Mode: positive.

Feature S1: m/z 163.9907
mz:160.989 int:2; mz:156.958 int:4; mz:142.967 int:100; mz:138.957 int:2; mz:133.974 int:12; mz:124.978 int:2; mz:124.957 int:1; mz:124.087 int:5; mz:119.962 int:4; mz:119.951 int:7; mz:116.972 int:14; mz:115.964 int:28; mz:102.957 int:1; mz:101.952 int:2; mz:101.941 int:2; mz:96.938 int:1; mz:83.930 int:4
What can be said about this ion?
Likely inorganic or metal-containing ion. Estimated probability 0.80. RT 731 s.

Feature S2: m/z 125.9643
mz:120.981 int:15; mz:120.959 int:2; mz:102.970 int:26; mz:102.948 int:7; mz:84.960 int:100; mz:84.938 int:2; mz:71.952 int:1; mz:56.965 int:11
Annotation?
Likely inorganic or metal-containing ion. Estimated probability 0.80. RT 727 s.

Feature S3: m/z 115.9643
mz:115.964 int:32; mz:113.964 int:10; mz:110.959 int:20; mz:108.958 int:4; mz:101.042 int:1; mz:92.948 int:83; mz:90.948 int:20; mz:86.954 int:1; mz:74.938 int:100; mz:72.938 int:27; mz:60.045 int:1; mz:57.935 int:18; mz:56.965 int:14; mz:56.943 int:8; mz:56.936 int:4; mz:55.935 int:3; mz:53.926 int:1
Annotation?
Likely inorganic or metal-containing ion. Estimated probability 0.80. RT 739 s.

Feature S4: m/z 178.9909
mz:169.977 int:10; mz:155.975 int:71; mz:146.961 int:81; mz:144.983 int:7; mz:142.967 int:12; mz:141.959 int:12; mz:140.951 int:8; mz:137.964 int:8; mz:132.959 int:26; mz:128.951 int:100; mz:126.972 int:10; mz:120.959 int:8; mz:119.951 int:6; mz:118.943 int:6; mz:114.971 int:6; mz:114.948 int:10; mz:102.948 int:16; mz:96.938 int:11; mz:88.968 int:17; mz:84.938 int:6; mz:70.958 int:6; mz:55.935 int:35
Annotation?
Likely inorganic or metal-containing ion. Estimated probability 0.80. RT 727 s.

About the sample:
Source given for the study: environmental samples
Mass spectrometer: Q Exactive
Study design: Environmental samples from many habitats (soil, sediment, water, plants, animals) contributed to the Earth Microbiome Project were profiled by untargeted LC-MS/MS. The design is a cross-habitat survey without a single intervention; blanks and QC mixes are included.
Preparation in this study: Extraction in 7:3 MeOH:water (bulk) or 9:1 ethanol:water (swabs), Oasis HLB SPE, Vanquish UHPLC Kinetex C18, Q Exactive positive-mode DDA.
Material: soil
Method: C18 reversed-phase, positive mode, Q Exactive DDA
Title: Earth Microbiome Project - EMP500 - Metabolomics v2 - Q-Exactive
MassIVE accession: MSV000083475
